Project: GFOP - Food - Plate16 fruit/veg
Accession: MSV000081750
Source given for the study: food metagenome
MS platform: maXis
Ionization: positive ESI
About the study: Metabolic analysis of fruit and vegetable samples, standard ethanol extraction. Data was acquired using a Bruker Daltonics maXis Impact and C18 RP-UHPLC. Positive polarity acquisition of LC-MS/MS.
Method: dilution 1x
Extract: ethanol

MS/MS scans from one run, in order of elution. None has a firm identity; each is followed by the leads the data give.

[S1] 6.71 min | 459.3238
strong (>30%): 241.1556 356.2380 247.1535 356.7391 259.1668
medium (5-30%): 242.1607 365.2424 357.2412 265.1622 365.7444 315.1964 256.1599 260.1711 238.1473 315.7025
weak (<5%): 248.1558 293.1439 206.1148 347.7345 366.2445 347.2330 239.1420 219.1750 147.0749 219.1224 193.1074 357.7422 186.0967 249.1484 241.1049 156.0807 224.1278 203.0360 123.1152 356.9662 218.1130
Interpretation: Tentative composition C27H43N2O4+. A better scan would help confirm this.

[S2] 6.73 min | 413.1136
strong (>30%): 203.0345 [C11H7O4+]
medium (5-30%): 348.1672 295.0130 [C15H9ClNaO3+] 204.0363 277.0031 257.0951 [C19H13O+] 248.0878 377.1371 [C21H22NaO5+ (HCl lost)] 348.6715 306.1180 311.1523 239.0853 [C19H11+] 93.0686 357.1720 135.1175 [C10H15+] 147.0434 [C9H7O2+] 315.1435 220.0580 215.0356
weak (<5%): 247.1530 357.6718 293.1414 95.0863 [C7H11+] 153.1272 [C10H17O+] 194.0433 290.1186 378.1367 81.0686 223.1344 224.0066 265.1653 209.0457 225.0167 258.9961 123.1186 227.0674
Interpretation: Tentative composition C21H23ClNaO5+. (p = 0.66)

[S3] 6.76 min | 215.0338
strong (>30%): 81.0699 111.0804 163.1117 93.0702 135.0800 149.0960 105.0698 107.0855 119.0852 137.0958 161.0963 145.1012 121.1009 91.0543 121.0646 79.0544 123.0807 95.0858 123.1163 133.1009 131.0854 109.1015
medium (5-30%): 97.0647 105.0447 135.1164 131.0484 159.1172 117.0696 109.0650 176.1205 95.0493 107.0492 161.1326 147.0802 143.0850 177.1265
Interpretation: Composition C12H7O4+; not identified further. A better scan would help confirm this. Some main peaks are unassigned, so the spectrum may be mixed.

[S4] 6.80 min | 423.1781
strong (>30%): 423.1780 [C23H28NaO6+ precursor] 222.1588 177.1248 [C10H18NaO+] 225.0161 [C11H6NaO4+]
medium (5-30%): 224.0090 221.1500 [C12H22NaO2+] 110.0697 178.1283 135.0783 [C7H12NaO+] 223.1615 203.0345 [C11H7O4+] 205.0395 204.0367
weak (<5%): 243.0269 [C11H8NaO5+] 109.0616 [C5H10NaO+] 226.0167 242.0198 295.0132 135.1189 240.0161 176.1167 249.0229 154.1288 219.1727 377.1364 81.0320 215.0656 153.0870 153.1219 215.0326 154.0527 111.0745 163.1134 323.0478 193.1238 288.0920
Interpretation: C23H28NaO6+; most likely C23H28O6 as [M+Na]+. No structure assigned. Likely class: Coumarins and derivatives. (p = 0.98).
Chance of each structure for C23H28O6 [M+Na]+: 0.30 CCOC(C)(C)C(O)CCC(C)=CCOc1c2ccoc2cc2oc(=O)ccc12 | 0.09 CCOC(CCC(C)=CCOc1c2occc2cc2ccc(=O)oc12)C(C)(C)O | 0.06 CCOC(CCC(C)=CCOc1c2ccoc2cc2oc(=O)ccc12)C(C)(C)O (in silico) | 0.55 other

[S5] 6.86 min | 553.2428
strong (>30%): 189.0545 [C11H9O3+] 261.1127 [C15H17O4+] 243.1020 [C15H15O3+]
medium (5-30%): 190.0580 262.1153 244.1046
weak (<5%): 274.0695 279.1224 187.0381 201.0554 272.0528 177.0529 131.0495 203.0697 273.0612 175.0396 219.1750 191.0614 159.0459
Interpretation: Tentative composition C31H37O9+. Another ion of the same compound would help confirm this. (p = 0.71)

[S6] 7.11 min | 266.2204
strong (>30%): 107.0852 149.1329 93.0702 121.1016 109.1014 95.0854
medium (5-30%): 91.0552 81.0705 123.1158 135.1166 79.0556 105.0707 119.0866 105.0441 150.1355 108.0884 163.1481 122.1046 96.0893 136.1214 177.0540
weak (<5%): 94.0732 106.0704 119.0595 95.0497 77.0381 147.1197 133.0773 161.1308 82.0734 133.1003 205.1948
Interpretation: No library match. No formula scored well.

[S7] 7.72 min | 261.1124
strong (>30%): 131.0489 [C9H7O+] 189.0546 [C11H9O3+ (C4H8O lost)]
medium (5-30%): 159.0444 [C10H7O2+] 132.0517 103.0528 190.0582
weak (<5%): 161.0588 [C10H9O2+] 201.0572 177.0572 173.0609 105.0458 187.0413 133.0608 175.0374 213.0559 191.0561 160.0511 243.1002 117.0700 105.0694 203.0707 199.0417
Interpretation: [M+H]+ of C15H16O4; a weak lead is Isomeranzin, COc1ccc2ccc(=O)oc2c1CC(=O)C(C)C or something close to it. Likely class: Coumarins and derivatives. (p = 0.56).
Chance of each structure: 0.13 Meranzin, COc1ccc2ccc(=O)oc2c1CC(O)C(C)(C)O as [M+H-H2O]+ | 0.09 Isomeranzin, COc1ccc2ccc(=O)oc2c1CC(=O)C(C)C as [M+H]+ | 0.08 Meranzin, COc1ccc2ccc(=O)oc2c1CC1OC1(C)C as [M+H]+ | 0.70 other

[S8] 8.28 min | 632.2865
strong (>30%): 189.0546 [C11H9O3+] 283.0947 203.0338 [C11H7O4+] 255.0991 261.1118 [C15H17O4+] 153.1275 [C10H17O+] 243.1014 [C15H15O3+]
medium (5-30%): 436.2224 [C27H32O5+•] 135.1165 [C10H15+] 435.2148 [C27H31O5+] 377.1348 163.0380 [C9H7O3+] 190.0596 204.0377 414.2396 [C25H34O5+•] 368.1579 215.0349 300.0999 262.1149 244.1064 421.2014 [C26H29O5+] 260.1037 278.1162 615.2579 [C36H39O9+ (NH3 lost)]
weak (<5%): 256.1048 175.0405 154.1322 107.0859 [C8H11+] 279.1208 201.0551 [C12H9O3+] 187.0408 280.0844 131.0480 229.0458 301.1089 93.0709
Interpretation: Tentative composition C36H42NO9+. Another ion of the same compound would help confirm this. (p = 0.69)

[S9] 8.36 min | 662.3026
strong (>30%): 189.0545 [C11H9O3+] 261.1119 [C15H17O4+] 203.0345 [C11H7O4+] 243.1015 [C15H15O3+]
medium (5-30%): 153.1278 [C10H17O+] 313.1058 [C18H17O5+] 262.1167 219.0658 [C12H11O4+] 135.1158 [C10H15+] 660.4230 190.0572 285.1099 622.0289 215.0353 279.1238 244.1031 177.0554 [C10H9O3+]
weak (<5%): 204.0363 251.2054 260.1053 107.0871 466.2270 207.0633 131.0516 261.0689 220.0680 415.2342 136.1191 273.1073 201.0557 465.2315 377.1365 154.1365
Interpretation: Tentative composition C30H48NO15+. (p = 0.52)

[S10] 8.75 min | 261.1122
strong (>30%): 131.0490 [C9H7O+] 189.0546 [C11H9O3+ (C4H8O lost)]
medium (5-30%): 132.0535 159.0433 [C10H7O2+] 190.0578 103.0538 [C8H7+] 161.0584
weak (<5%): 175.0365 187.0388 133.0584 173.0618 243.1002 105.0445 105.0699 201.0523 160.0525
Interpretation: [M+H]+ of C15H16O4; a weak lead is Isomeranzin, COc1ccc2ccc(=O)oc2c1CC(=O)C(C)C or something close to it. Likely class: Coumarins and derivatives. (p = 0.56).
Chance of each structure: 0.13 Meranzin, COc1ccc2ccc(=O)oc2c1CC(O)C(C)(C)O as [M+H-H2O]+ | 0.09 Isomeranzin, COc1ccc2ccc(=O)oc2c1CC(=O)C(C)C as [M+H]+ | 0.08 Meranzin, COc1ccc2ccc(=O)oc2c1CC1OC1(C)C as [M+H]+ | 0.70 other

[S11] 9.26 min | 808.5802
strong (>30%): 808.5820 [C44H84NNaO8P+ precursor] 146.9823 [C2H5NaO4P+] 749.5079 [C41H75NaO8P+ (C3H9N lost)] 625.5152 603.5386 [C42H69NO+•]
medium (5-30%): 750.5157 [C41H76NaO8P+•] 626.5222 [C35H74NNaO4P+] 86.0971 [C5H12N+] 627.5266 751.5060 604.5439 164.9905 467.2552
weak (<5%): 207.9968 504.3520 752.5289
Interpretation: C44H84NNaO8P+; most likely C44H84NO8P as [M+Na]+. No structure assigned. Likely class: Glycerophospholipids. (p = 0.70)

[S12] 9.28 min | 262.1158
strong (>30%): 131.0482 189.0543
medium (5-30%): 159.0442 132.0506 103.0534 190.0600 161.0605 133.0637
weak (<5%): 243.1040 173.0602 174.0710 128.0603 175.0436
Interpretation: Composition C15H17O4+; not identified further. Likely class: Coumarins and derivatives. The selected precursor is its M+1 isotope peak. (p = 0.93)

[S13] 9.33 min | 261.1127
strong (>30%): 131.0488 [C9H7O+] 189.0543 [C11H9O3+ (C4H8O lost)]
medium (5-30%): 132.0530 159.0438 [C10H7O2+] 103.0535 [C8H7+] 190.0608
weak (<5%): 173.0585 161.0599 115.0527 201.0527 177.0539 175.0413 105.0701 187.0380
Interpretation: [M+H]+ of C15H16O4; a weak lead is Isomeranzin, COc1ccc2ccc(=O)oc2c1CC(=O)C(C)C or something close to it. Likely class: Coumarins and derivatives. (p = 0.56).
Chance of each structure: 0.13 Meranzin, COc1ccc2ccc(=O)oc2c1CC(O)C(C)(C)O as [M+H-H2O]+ | 0.09 Isomeranzin, COc1ccc2ccc(=O)oc2c1CC(=O)C(C)C as [M+H]+ | 0.08 Meranzin, COc1ccc2ccc(=O)oc2c1CC1OC1(C)C as [M+H]+ | 0.70 other

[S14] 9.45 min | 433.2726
strong (>30%): 173.0216 [C8H6NaO3+]
medium (5-30%): 433.2774 174.0253 191.0304
weak (<5%): 403.1099 165.0904
Interpretation: Tentative composition C27H38NaO3+. Another ion of the same compound would help confirm this. (p = 0.58)

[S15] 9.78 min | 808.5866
strong (>30%): 808.5854 [C44H84NNaO8P+ precursor] 146.9812 [C2H5NaO4P+] 749.5088 [C41H75NaO8P+ (C3H9N lost)] 625.5181
medium (5-30%): 750.5112 626.5222 [C35H74NNaO4P+] 603.5309 [C37H72NaO4+] 627.5274 467.2526 [C23H41NaO6P+] 265.2538 604.5413 86.0952 164.9900 751.5148 451.3748 [C26H52NaO4+]
weak (<5%): 337.0955 504.3443 [C26H51NO6P+] 526.3224 629.5488
Interpretation: C44H84NNaO8P+; most likely C44H84NO8P as [M+Na]+. No structure assigned. Likely class: Glycerophospholipids. (p = 0.71)

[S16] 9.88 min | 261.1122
strong (>30%): 189.0545 [C11H9O3+ (C4H8O lost)] 131.0490 [C9H7O+]
medium (5-30%): 159.0445 [C10H7O2+] 190.0597 103.0546 [C8H7+] 132.0511
weak (<5%): 161.0596 117.0685 173.0629 175.0385 203.0664 201.0554 187.0376 197.0614 191.0637
Interpretation: [M+H]+ of C15H16O4; a weak lead is Isomeranzin, COc1ccc2ccc(=O)oc2c1CC(=O)C(C)C or something close to it. Likely class: Coumarins and derivatives. (p = 0.56).
Chance of each structure: 0.13 Meranzin, COc1ccc2ccc(=O)oc2c1CC(O)C(C)(C)O as [M+H-H2O]+ | 0.09 Isomeranzin, COc1ccc2ccc(=O)oc2c1CC(=O)C(C)C as [M+H]+ | 0.08 Meranzin, COc1ccc2ccc(=O)oc2c1CC1OC1(C)C as [M+H]+ | 0.70 other
